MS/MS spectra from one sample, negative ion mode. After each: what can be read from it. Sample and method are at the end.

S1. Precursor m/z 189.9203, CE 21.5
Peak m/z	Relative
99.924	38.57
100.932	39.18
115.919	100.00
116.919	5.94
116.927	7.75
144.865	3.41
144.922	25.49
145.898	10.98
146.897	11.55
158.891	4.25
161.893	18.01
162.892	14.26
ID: Likely inorganic or metal-containing ion. Estimated probability 0.80. It comes off at 987 s.

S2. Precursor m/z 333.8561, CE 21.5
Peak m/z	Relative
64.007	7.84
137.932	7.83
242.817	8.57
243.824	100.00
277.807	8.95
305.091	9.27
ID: Likely inorganic or metal-containing ion. Estimated probability 0.65. It comes off at 985 s.

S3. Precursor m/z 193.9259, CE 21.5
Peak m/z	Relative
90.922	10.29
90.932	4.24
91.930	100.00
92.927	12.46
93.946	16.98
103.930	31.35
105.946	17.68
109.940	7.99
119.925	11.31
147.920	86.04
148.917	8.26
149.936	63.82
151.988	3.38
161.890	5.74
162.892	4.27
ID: Likely inorganic or metal-containing ion. Estimated probability 0.80. It comes off at 986 s.

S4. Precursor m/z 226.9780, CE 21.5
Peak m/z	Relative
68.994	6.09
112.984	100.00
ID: Likely inorganic or metal-containing ion. This scan alone may not settle the call. Estimated probability 0.78. It comes off at 987 s.

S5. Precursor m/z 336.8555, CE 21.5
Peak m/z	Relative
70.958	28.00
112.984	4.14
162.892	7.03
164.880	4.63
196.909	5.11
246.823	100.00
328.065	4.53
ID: Likely inorganic or metal-containing ion. This scan alone may not settle the call. Estimated probability 0.78. It comes off at 984 s.

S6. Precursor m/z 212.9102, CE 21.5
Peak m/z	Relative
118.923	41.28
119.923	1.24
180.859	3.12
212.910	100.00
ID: Likely inorganic or metal-containing ion. Estimated probability 0.80. It comes off at 986 s.

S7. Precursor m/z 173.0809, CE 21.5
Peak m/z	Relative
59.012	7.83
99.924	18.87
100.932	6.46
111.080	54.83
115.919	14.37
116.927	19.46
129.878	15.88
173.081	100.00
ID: Likely inorganic or metal-containing ion. This scan alone may not settle the call. Estimated probability 0.78. It comes off at 988 s.

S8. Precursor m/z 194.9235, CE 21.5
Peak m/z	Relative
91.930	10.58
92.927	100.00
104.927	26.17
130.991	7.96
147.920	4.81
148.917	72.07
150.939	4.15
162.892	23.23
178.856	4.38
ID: Likely inorganic or metal-containing ion. Estimated probability 0.80. It comes off at 987 s.

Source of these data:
Source: Solanum lycopersicum
Instrument: Thermo Q Exactive Plus Orbitrap
Extract: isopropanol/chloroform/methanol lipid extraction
Treatment: control (no waterlogging)
Material: roots
Method: C30 reversed phase, negative mode
Strain: Moneymaker
Study: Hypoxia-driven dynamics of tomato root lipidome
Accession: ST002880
